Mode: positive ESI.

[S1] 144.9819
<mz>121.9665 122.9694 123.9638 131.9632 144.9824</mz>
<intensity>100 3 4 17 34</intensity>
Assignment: Likely inorganic or metal-containing ion. Elutes at 9.8 min.

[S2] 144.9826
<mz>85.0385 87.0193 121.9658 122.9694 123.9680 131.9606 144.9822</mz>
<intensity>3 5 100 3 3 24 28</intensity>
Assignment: Likely inorganic or metal-containing ion. Elutes at 9.6 min.

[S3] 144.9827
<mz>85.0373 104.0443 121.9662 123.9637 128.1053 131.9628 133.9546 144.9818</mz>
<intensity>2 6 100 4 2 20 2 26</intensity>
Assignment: Likely inorganic or metal-containing ion. Elutes at 9.5 min.

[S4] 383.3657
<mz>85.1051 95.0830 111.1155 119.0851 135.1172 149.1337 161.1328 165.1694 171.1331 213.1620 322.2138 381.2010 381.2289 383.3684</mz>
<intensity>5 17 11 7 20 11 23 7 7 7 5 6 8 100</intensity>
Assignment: Tentative composition C28H47+. Elutes at 10.0 min.

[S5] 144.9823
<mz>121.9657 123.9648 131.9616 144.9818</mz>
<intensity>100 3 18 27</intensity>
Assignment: Likely inorganic or metal-containing ion. Elutes at 9.8 min.

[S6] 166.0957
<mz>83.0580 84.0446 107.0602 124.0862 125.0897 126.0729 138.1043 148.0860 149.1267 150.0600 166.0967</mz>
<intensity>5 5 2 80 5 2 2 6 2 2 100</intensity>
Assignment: C8H12N3O+; most likely C8H11N3O as [M+H]+. No structure assigned. Elutes at 9.6 min.
Ranked candidates for C8H11N3O [M+H]+: CC(=O)Nc1ccc(C)c(N)n1 (in silico) 8% | CC(=O)Nc1cc(C)cc(N)n1 (in silico) 4% | CC(=O)Nc1nc(N)ccc1C (in silico) 3% | something else 85%
Peak assignments: m/z 166.0967 C8H12N3O+ (precursor) | m/z 148.0860 C8H10N3+ (H2O lost) | m/z 124.0862 C6H10N3+ (C2H2O lost) | m/z 84.0446 C4H6NO+ (C4H6N2 lost)

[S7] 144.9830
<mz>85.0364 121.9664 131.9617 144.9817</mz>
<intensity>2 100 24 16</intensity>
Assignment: Likely inorganic or metal-containing ion. Elutes at 9.8 min.

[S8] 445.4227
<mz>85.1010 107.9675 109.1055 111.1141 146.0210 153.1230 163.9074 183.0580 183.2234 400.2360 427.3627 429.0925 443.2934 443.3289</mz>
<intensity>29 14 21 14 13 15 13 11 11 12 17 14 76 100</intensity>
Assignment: By mass alone: 85.1010 C6H13+. No confident formula. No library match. Elutes at 9.5 min.

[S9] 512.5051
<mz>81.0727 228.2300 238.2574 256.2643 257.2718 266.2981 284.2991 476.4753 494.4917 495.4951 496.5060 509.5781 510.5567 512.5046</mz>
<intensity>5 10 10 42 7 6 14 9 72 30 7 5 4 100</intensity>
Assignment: C32H66NO3+; most likely C32H65NO3 as [M+H]+. No structure assigned. A better scan would help confirm this. Elutes at 9.6 min.
Peak assignments: m/z 512.5046 C32H66NO3+ (precursor) | m/z 494.4917 C32H64NO2+ (H2O lost) | m/z 256.2643 C16H34NO+

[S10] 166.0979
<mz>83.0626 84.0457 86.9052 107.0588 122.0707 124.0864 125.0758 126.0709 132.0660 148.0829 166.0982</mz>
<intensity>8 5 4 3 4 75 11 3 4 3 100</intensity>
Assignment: C8H12N3O+; most likely C8H11N3O as [M+H]+. No structure assigned. Likely class: Organonitrogen compounds. A better scan would help confirm this. Elutes at 9.8 min.
Ranked candidates for C8H11N3O [M+H]+: N-(2,5-dimethylpyrimidin-4-yl)acetamide, CC(=O)Nc1nc(C)ncc1C (in silico) 7% | N-(2,6-dimethylpyrimidin-4-yl)acetamide, CC(=O)Nc1cc(C)nc(C)n1 (in silico) 6% | N-(4,6-dimethylpyrimidin-2-yl)acetamide, CC(=O)Nc1nc(C)cc(C)n1 5% | something else 82%
Peak assignments: m/z 166.0982 C8H12N3O+ (precursor) | m/z 124.0864 C6H10N3+ (C2H2O lost) | m/z 122.0707 C6H8N3+ (C2H4O lost)

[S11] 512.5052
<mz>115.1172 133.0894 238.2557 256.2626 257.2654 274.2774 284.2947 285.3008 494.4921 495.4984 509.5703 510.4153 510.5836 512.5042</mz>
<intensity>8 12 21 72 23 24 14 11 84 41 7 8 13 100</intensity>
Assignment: A weak lead: Cer 32:0;O2, C32H65NO3, [M+H]+. A better scan would help confirm this. Elutes at 9.6 min.
Peak assignments: m/z 512.5042 C32H66NO3+ (precursor) | m/z 494.4921 C32H64NO2+ (H2O lost) | m/z 284.2947 C18H38NO+ | m/z 256.2626 C16H34NO+

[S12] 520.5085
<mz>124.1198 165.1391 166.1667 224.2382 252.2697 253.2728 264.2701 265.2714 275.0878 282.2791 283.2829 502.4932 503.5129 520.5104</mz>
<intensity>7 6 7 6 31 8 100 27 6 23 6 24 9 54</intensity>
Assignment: Composition C34H66NO2+; not identified further. A better scan would help confirm this. Elutes at 10.0 min.

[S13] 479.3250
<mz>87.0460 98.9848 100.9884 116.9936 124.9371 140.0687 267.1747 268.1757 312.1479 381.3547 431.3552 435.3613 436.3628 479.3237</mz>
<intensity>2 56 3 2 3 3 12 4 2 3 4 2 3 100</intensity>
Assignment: Tentative composition C28H44N2NaO3+. This ion alone may not settle the call. Elutes at 9.5 min.
Peak assignments: m/z 479.3237 C28H44N2NaO3+ (precursor) | m/z 267.1747 C19H23O+ | m/z 140.0687 C5H11NNaO2+

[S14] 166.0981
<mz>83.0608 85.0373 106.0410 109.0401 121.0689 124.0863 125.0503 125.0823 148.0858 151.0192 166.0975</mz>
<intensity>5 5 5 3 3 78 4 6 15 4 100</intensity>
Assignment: C8H12N3O+; most likely C8H11N3O as [M+H]+. No structure assigned. Elutes at 9.8 min.
Ranked candidates for C8H11N3O [M+H]+: N-(2,4-diaminophenyl)acetamide, CC(=O)Nc1ccc(N)cc1N 6% | CC(=O)Nc1ccc(C)c(N)n1 (in silico) 5% | CC(=O)Nc1nc(N)ccc1C (in silico) 4% | CC(=O)Nc1cc(C)cc(N)n1 (in silico) 4% | something else 81%
Peak assignments: m/z 166.0975 C8H12N3O+ (precursor) | m/z 148.0858 C8H10N3+ (H2O lost) | m/z 124.0863 C6H10N3+ (C2H2O lost) | m/z 83.0608 C4H7N2+ (C4H5NO lost)

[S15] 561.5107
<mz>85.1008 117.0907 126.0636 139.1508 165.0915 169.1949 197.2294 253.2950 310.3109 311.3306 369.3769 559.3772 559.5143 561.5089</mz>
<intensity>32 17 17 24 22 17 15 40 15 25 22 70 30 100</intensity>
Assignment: By mass alone: 169.1949 C12H25+, 165.0915 C10H13O2+, 85.1008 C6H13+. No confident formula. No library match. Elutes at 9.9 min.

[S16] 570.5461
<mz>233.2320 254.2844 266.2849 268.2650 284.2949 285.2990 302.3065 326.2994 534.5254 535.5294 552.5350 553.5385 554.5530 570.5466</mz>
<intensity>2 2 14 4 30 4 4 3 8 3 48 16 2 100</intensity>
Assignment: A weak lead: Cer 35:0;O3, C35H71NO4, [M+H]+. Elutes at 9.6 min.
Peak assignments: m/z 570.5466 C35H72NO4+ (precursor) | m/z 552.5350 C35H70NO3+ (H2O lost) | m/z 534.5254 C35H68NO2+ (2 H2O lost) | m/z 302.3065 C18H40NO2+ | m/z 284.2949 C18H38NO+ | m/z 266.2849 C18H36N+

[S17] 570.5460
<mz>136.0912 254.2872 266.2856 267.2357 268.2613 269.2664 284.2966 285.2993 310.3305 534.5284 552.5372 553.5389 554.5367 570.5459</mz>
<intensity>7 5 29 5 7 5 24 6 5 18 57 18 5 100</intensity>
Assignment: C35H72NO4+; most likely C35H71NO4 as [M+H]+. No structure assigned. Elutes at 9.6 min.

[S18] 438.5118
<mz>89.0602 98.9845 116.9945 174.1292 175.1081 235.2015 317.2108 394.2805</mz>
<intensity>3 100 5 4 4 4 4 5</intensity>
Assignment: Likely inorganic or metal-containing ion. Elutes at 10.0 min.

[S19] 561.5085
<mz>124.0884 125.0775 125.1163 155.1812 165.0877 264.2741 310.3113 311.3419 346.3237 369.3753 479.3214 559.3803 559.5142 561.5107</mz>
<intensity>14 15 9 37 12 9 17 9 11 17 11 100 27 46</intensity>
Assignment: No confident formula. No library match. Elutes at 9.9 min.

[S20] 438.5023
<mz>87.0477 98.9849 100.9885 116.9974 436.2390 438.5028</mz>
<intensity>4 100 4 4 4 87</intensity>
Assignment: Likely inorganic or metal-containing ion. Elutes at 9.8 min.

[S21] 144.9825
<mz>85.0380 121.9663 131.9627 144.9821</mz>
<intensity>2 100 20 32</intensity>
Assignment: Likely inorganic or metal-containing ion. Elutes at 9.6 min.

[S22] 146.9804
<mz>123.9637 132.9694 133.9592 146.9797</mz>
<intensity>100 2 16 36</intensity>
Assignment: Likely inorganic or metal-containing ion. Elutes at 9.9 min.

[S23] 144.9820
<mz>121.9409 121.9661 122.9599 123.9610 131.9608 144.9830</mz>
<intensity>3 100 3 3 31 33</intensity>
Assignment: Likely inorganic or metal-containing ion. Elutes at 9.6 min.

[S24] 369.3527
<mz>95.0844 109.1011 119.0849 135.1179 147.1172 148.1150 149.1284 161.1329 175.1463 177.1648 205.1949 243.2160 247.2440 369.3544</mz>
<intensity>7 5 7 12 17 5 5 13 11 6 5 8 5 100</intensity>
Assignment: By mass alone: 161.1329 C12H17+, 147.1172 C11H15+, 119.0849 C9H11+, 109.1011 C8H13+. No confident formula. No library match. Elutes at 9.7 min.

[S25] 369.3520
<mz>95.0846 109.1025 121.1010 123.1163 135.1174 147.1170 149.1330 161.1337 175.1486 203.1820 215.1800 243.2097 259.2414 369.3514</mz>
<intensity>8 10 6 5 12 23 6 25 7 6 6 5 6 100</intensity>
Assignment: Tentatively Cholesterol, CC(C)CCCC(C)C1CCC2C3CC=C4CC(O)CCC4(C)C3CCC12C (C27H46O, [M+H-H2O]+). Likely class: Steroids and steroid derivatives. Elutes at 9.7 min.
Ranked candidates for C27H46O [M+H-H2O]+: Cholesterol, CC(C)CCCC(C)C1CCC2C3CC=C4CC(O)CCC4(C)C3CCC12C 61% | something else 39%
Peak assignments: m/z 369.3514 C27H45+ (precursor) | m/z 259.2414 C19H31+ (C8H14 lost) | m/z 243.2097 C18H27+ (C9H18 lost) | m/z 215.1800 C16H23+ (C11H22 lost) | m/z 175.1486 C13H19+ (C14H26 lost) | m/z 149.1330 C11H17+ | m/z 147.1170 C11H15+ | m/z 135.1174 C10H15+ | m/z 123.1163 C9H15+ | m/z 121.1010 C9H13+ | m/z 95.0846 C7H11+

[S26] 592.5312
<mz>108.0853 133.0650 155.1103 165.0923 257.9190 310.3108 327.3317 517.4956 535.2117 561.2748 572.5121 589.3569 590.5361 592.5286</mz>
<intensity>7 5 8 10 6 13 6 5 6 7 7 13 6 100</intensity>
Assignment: Tentative composition C37H70NO4+. A better scan would help confirm this. Elutes at 9.7 min.

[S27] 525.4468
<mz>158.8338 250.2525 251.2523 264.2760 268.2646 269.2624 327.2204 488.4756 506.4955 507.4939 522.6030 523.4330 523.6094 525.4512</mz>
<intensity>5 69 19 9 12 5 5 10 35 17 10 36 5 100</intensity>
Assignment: No confident formula. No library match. Elutes at 9.6 min.

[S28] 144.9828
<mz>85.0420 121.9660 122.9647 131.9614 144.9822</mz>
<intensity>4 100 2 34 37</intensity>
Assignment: Likely inorganic or metal-containing ion. Elutes at 9.7 min.

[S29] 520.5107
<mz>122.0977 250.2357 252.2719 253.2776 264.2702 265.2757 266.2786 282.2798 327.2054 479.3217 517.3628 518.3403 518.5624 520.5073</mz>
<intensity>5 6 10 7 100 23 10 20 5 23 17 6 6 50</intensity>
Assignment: Composition C34H66NO2+; not identified further. A better scan would help confirm this. Elutes at 9.9 min.

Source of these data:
Species: Homo sapiens
Acquired on: maXis impact HD
Material: stool (fecal swab)
Method: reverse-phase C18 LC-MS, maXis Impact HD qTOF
Extract: 90% ethanol-water
Data set: American Gut Phase 1 - Metabolomics
Tags: human, stool, fecal, metabolome
